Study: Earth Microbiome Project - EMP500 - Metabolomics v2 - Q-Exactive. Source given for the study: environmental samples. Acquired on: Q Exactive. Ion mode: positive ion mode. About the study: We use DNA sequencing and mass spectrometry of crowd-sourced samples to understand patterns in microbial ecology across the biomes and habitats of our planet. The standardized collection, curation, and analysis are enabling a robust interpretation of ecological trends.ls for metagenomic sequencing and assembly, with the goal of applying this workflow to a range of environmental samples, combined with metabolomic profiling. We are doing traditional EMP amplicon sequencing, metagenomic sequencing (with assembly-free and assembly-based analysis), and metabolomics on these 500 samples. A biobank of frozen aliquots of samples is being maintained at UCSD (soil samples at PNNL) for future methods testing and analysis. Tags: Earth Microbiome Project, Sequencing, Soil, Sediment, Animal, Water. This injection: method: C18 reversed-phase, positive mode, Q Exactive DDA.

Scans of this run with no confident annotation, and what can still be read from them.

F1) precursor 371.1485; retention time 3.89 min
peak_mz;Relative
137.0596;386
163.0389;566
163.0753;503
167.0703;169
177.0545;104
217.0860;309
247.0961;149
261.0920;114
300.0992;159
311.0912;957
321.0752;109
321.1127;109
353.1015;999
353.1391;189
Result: Ion formula probably C21H23O6+. Estimated probability 0.54.
Annotated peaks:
- 137.0596 = C8H9O2+
- 163.0389 = C9H7O3+
- 163.0753 = C10H11O2+
- 167.0703 = C9H11O3+
- 177.0545 = C10H9O3+
- 217.0860 = C13H13O3+
- 247.0961 = C14H15O4+
- 300.0992 = C17H16O5+•
- 311.0912 = C18H15O5+ loss of C3H8O
- 321.1127 = C20H17O4+ loss of CH6O2
- 353.1391 = C21H21O5+ loss of H2O

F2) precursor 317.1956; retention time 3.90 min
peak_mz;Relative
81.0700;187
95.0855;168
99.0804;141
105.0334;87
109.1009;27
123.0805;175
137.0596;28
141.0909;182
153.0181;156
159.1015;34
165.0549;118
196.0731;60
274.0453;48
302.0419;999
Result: Ion formula C16H29O6+; adduct and structure open. A better scan would help confirm this. Estimated probability 0.97.
Annotated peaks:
- 81.0700 = C6H9+
- 95.0855 = C7H11+
- 99.0804 = C6H11O+
- 105.0334 = C7H5O+
- 123.0805 = C8H11O+
- 141.0909 = C8H13O2+
- 153.0181 = C7H5O4+
- 165.0549 = C9H9O3+

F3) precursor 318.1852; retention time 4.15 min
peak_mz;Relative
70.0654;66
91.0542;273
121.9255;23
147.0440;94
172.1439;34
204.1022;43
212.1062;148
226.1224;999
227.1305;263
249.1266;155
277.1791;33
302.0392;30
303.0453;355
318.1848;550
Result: C22H24NO+; most likely C22H23NO as [M+H]+. No structure assigned. Estimated probability 0.82.
Annotated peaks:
- 70.0654 = C4H8N+
- 91.0542 = C7H7+
- 212.1062 = C14H14NO+
- 226.1224 = C15H16NO+ loss of C7H8
- 227.1305 = C15H17NO+•
- 249.1266 = C18H17O+ loss of C4H7N
- 318.1848 = C22H24NO+ precursor

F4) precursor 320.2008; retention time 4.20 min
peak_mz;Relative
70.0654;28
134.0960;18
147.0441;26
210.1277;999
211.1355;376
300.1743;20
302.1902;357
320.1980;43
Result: [M+H]+ of C22H25NO; best candidate, uncertain: 1,1-diphenyl-5-piperidin-1-ylpent-3-yn-1-ol, OC(CC#CCN1CCCCC1)(c1ccccc1)c1ccccc1. Estimated probability 0.53.
Structure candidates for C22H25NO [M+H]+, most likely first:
- 1,1-diphenyl-5-piperidin-1-ylpent-3-yn-1-ol, OC(CC#CCN1CCCCC1)(c1ccccc1)c1ccccc1, p=0.53
- none of these, p=0.47
Annotated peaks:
- 210.1277 = C15H16N+
- 211.1355 = C15H17N+•
- 302.1902 = C22H24N+ loss of H2O
- 320.1980 = C22H26NO+ precursor

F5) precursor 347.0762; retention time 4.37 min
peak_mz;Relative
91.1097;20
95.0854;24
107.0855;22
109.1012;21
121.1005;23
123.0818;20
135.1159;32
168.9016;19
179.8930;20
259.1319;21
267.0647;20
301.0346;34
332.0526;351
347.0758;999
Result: Ion formula probably C17H15O8+. Class: Flavonoids. Estimated probability 0.81.
Annotated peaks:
- 267.0647 = C16H11O4+ loss of CH4O4
- 301.0346 = C15H9O7+ loss of C2H6O
- 332.0526 = C16H12O8+•
- 347.0758 = C17H15O8+ precursor

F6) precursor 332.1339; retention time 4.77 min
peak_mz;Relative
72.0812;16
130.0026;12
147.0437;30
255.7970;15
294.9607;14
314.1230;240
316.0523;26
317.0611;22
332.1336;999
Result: Formula candidates: C14H22NO8+ 0.93. The first would be C14H21NO8 as [M+H]+. If C14H22NO8+: assigned ions: 314.1230 C14H20NO7+, 147.0437 C9H7O2+, 72.0812 C4H10N+. Precursor loses H2O to 314.1230.

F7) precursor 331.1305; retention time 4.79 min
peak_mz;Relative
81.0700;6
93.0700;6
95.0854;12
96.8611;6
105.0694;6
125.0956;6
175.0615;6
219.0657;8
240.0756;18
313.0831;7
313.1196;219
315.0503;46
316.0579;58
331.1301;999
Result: Ion formula probably C17H24KO4+. Another ion of the same compound would help confirm this. Estimated probability 0.77.
Annotated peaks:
- 95.0854 = C7H11+
- 313.1196 = C17H22KO3+ loss of H2O
- 331.1301 = C17H24KO4+ precursor

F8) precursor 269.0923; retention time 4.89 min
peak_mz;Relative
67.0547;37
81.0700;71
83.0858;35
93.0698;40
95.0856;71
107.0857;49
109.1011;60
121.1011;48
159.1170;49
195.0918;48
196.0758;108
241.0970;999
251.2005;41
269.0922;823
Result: C15H13N2O3+; most likely C15H12N2O3 as [M+H]+. No structure assigned. Estimated probability 0.89.
Structure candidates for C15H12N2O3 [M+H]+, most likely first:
- CCC(=O)c1nc(C(=O)O)cc2c1[nH]c1ccccc12 (in silico), p=0.14
- 1-acetyl-4-methyl-9H-pyrido[3,4-b]indole-3-carboxylic acid, CC(=O)c1nc(C(=O)O)c(C)c2c1[nH]c1ccccc12, p=0.11
- CC(=O)c1nc(C(=O)O)cc2c3ccccc3n(C)c12 (in silico), p=0.05
- none of these, p=0.70
Annotated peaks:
- 93.0698 = C7H9+
- 195.0918 = C13H11N2+ loss of C2H2O3
- 196.0758 = C13H10NO+ loss of C2H3NO2
- 241.0970 = C14H13N2O2+ loss of CO
- 269.0922 = C15H13N2O3+ precursor

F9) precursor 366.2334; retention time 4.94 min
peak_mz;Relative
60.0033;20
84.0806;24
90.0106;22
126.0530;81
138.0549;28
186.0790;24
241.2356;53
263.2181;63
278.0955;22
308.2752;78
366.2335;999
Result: By mass alone: 138.0549 C7H8NO2+, 84.0806 C5H10N+.

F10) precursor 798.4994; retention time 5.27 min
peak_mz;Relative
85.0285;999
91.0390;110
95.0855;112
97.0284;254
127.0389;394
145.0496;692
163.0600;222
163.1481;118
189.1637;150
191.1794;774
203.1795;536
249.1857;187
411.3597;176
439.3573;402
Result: [M+NH4]+ of C42H68O13; a weak lead is CC1(C)CCC2(C(=O)O)CCC3(C)C(=CCC4C5(C)CCC(OC6OC(COC7OC(CO)C(O)C(O)C7O)C(O)C(O)C6O)C(C)(C)C5CCC43C)C2C1 or something close to it. Class: Prenol lipids. Estimated probability 0.51.
Structure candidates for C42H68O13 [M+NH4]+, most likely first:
- CC1(C)CCC2(C(=O)O)CCC3(C)C(=CCC4C5(C)CCC(OC6OC(CO)C(OC7OC(CO)C(O)C(O)C7O)C(O)C6O)C(C)(C)C5CCC43C)C2C1, p=0.05
- Acutoside a, CC1(C)CCC2(C(=O)O)CCC3(C)C(=CCC4C5(C)CCC(OC6OC(CO)C(O)C(O)C6OC6OC(CO)C(O)C(O)C6O)C(C)(C)C5CCC43C)C2C1, p=0.05
- CC1(C)CCC2(C(=O)OC3OC(COC4OC(CO)C(O)C(O)C4O)C(O)C(O)C3O)CCC3(C)C(=CCC4C5(C)CCC(O)C(C)(C)C5CCC43C)C2C1, p=0.05
- CC1(C)CCC2(C(=O)O)CCC3(C)C(=CCC4C5(C)CCC(OC6OC(COC7OC(CO)C(O)C(O)C7O)C(O)C(O)C6O)C(C)(C)C5CCC43C)C2C1, p=0.03
- none of these, p=0.82
Annotated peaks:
- 85.0285 = C4H5O2+
- 91.0390 = C3H7O3+
- 95.0855 = C7H11+
- 97.0284 = C5H5O2+
- 127.0389 = C6H7O3+
- 145.0496 = C6H9O4+
- 163.0600 = C6H11O5+
- 163.1481 = C12H19+
- 189.1637 = C14H21+
- 191.1794 = C14H23+
- 203.1795 = C15H23+
- 249.1857 = C16H25O2+
- 439.3573 = C30H47O2+

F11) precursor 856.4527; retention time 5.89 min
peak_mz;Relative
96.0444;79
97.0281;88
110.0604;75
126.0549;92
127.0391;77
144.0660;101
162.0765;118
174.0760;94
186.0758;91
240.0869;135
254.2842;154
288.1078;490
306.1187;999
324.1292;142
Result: By mass alone: 174.0760 C7H12NO4+, 162.0765 C6H12NO4+, 144.0660 C6H10NO3+, 127.0391 C6H7O3+, 126.0549 C6H8NO2+, 110.0604 C6H8NO+, 97.0281 C5H5O2+, 96.0444 C5H6NO+.

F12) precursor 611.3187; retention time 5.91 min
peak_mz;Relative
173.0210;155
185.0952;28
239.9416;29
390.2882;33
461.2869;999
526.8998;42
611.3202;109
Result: Ion formula probably C33H48NaO9+. Estimated probability 0.68.
Annotated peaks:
- 173.0210 = C8H6NaO3+
- 461.2869 = C25H42NaO6+
- 611.3202 = C33H48NaO9+ precursor

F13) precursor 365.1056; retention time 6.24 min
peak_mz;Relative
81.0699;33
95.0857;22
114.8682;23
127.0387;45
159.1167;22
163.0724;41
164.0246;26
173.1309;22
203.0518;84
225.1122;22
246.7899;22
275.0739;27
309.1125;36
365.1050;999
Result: C12H22NaO11+; most likely C12H22O11 as [M+Na]+. No structure assigned. Class: Organooxygen compounds. Estimated probability 0.79.
Annotated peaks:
- 81.0699 = C6H9+
- 95.0857 = C7H11+
- 127.0387 = C6H7O3+
- 163.0724 = C8H12NaO2+
- 203.0518 = C6H12NaO6+
- 275.0739 = C9H16NaO8+ loss of C3H6O3
- 365.1050 = C12H22NaO11+ precursor

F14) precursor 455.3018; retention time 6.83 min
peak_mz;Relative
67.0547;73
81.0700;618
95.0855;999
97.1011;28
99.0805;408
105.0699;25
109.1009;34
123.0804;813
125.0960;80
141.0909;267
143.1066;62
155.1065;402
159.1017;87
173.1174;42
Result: Formula candidates: C25H43O7+ 0.14. By mass alone: 159.1017 C8H15O3+, 155.1065 C9H15O2+, 143.1066 C8H15O2+, 141.0909 C8H13O2+, 125.0960 C8H13O+, 123.0804 C8H11O+, 99.0805 C6H11O+, 95.0855 C7H11+, 81.0700 C6H9+, 67.0547 C5H7+.

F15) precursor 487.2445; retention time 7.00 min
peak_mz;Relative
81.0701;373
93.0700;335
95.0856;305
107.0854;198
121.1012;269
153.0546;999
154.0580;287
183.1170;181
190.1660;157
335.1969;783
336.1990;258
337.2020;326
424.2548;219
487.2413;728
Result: By mass alone: 153.0546 C8H9O3+, 121.1012 C9H13+, 107.0854 C8H11+, 95.0856 C7H11+, 93.0700 C7H9+, 81.0701 C6H9+.

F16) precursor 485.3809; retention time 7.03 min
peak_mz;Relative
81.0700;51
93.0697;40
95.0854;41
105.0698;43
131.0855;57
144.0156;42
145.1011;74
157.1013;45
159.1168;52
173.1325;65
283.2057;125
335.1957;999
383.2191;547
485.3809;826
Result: By mass alone: 173.1325 C13H17+, 159.1168 C12H15+, 145.1011 C11H13+, 131.0855 C10H11+, 81.0700 C6H9+.

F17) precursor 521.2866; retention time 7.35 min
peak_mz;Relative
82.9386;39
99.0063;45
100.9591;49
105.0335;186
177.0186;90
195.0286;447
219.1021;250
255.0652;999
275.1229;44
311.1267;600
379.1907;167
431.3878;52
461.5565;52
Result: Ion formula probably C30H42NaO6+. Another ion of the same compound would help confirm this. Estimated probability 0.76.
Annotated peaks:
- 105.0335 = C7H5O+
- 177.0186 = C9H5O4+
- 195.0286 = C9H7O5+
- 219.1021 = C13H15O3+
- 255.0652 = C15H11O4+
- 379.1907 = C24H27O4+

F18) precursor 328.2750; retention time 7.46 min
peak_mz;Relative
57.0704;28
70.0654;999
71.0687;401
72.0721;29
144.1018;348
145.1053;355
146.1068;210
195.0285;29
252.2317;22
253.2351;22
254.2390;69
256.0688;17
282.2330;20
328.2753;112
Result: By mass alone: 70.0654 C4H8N+.

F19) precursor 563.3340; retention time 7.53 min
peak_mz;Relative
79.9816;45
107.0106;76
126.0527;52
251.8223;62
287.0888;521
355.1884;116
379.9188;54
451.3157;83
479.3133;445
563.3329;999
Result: C33H48NaO6+; most likely C33H48O6 as [M+Na]+. No structure assigned. Estimated probability 0.89.
Annotated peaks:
- 107.0106 = C4H4NaO2+
- 287.0888 = C14H16NaO5+
- 355.1884 = C20H28NaO4+
- 479.3133 = C29H44NaO4+ loss of C4H4O2
- 563.3329 = C33H48NaO6+ precursor

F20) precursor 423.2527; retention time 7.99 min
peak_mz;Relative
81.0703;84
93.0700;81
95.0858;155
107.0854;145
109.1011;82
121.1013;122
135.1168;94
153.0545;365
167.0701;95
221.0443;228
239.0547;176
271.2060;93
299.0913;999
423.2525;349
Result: By mass alone: 153.0545 C8H9O3+, 135.1168 C10H15+, 121.1013 C9H13+, 109.1011 C8H13+, 107.0854 C8H11+, 95.0858 C7H11+, 93.0700 C7H9+, 81.0703 C6H9+.

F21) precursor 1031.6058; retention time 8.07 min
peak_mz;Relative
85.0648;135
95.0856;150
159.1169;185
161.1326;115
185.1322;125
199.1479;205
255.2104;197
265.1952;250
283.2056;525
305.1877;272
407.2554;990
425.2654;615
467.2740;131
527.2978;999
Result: By mass alone: 161.1326 C12H17+, 159.1169 C12H15+, 95.0856 C7H11+, 85.0648 C5H9O+.

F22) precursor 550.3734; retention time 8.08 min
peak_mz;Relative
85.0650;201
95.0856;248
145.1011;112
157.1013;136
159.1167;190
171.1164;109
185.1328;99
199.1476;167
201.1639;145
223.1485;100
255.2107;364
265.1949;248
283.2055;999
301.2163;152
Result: Ion formula probably C31H52NO7+. Estimated probability 0.81.
Annotated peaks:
- 85.0650 = C5H9O+
- 95.0856 = C7H11+
- 145.1011 = C11H13+
- 157.1013 = C12H13+
- 159.1167 = C12H15+
- 171.1164 = C13H15+
- 185.1328 = C14H17+
- 199.1476 = C15H19+
- 201.1639 = C15H21+
- 223.1485 = C17H19+
- 255.2107 = C19H27+
- 265.1949 = C20H25+
- 283.2055 = C20H27O+
- 301.2163 = C20H29O2+

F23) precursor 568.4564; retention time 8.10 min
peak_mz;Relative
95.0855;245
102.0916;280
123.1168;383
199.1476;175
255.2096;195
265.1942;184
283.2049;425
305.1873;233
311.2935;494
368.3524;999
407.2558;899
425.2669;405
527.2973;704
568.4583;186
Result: C33H62NO6+; most likely C33H61NO6 as [M+H]+. No structure assigned. Class: Fatty Acyls. A better scan would help confirm this. Estimated probability 0.91.
Structure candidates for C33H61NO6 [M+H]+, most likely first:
- CCCCCCCCCCCCCCCCCC(=O)OCCN1C(C)(C)CC(OC(=O)CCC(=O)O)CC1(C)C (in silico), p=0.20
- none of these, p=0.80
Annotated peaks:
- 95.0855 = C7H11+
- 102.0916 = C5H12NO+
- 123.1168 = C9H15+
- 199.1476 = C15H19+
- 265.1942 = C20H25+
- 283.2049 = C20H27O+
- 311.2935 = C20H39O2+
- 368.3524 = C23H46NO2+
- 568.4583 = C33H62NO6+ precursor

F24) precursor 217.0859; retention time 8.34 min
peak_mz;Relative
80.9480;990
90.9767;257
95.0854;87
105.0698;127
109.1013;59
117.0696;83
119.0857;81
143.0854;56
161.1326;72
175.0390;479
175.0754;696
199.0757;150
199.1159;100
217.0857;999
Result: Ion formula C13H13O3+; adduct and structure open. A better scan would help confirm this. Estimated probability 0.97.
Structure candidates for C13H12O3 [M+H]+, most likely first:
- CC1(C)C=Cc2c(ccc3c2OCC3=O)O1 (in silico), p=0.07
- C=C(C)C1Cc2c(ccc3c2OCC3=O)O1 (in silico), p=0.03
- none of these, p=0.90
Annotated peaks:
- 105.0698 = C8H9+
- 117.0696 = C9H9+
- 119.0857 = C9H11+ loss of C4H2O3
- 143.0854 = C11H11+ loss of C2H2O3
- 175.0390 = C10H7O3+ loss of C3H6
- 175.0754 = C11H11O2+ loss of C2H2O
- 199.0757 = C13H11O2+ loss of H2O
- 217.0857 = C13H13O3+ precursor

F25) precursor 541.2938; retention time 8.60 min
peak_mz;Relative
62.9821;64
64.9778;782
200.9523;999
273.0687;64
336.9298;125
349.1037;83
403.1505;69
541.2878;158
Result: Ion formula C33H42NaO5+; adduct and structure open. A better scan would help confirm this. Much of the strong signal is not assigned to this ion.

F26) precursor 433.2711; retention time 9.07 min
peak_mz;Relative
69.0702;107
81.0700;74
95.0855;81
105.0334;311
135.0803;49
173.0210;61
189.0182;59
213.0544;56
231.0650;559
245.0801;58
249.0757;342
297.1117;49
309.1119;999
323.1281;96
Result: By mass alone: 95.0855 C7H11+, 81.0700 C6H9+, 69.0702 C5H9+.

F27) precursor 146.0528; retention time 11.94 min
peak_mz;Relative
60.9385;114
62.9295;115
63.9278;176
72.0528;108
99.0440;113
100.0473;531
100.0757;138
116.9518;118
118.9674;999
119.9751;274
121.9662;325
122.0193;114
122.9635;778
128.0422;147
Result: Ion formula C6H9O4+; adduct and structure open. What was isolated is the M+1 isotope of that ion.
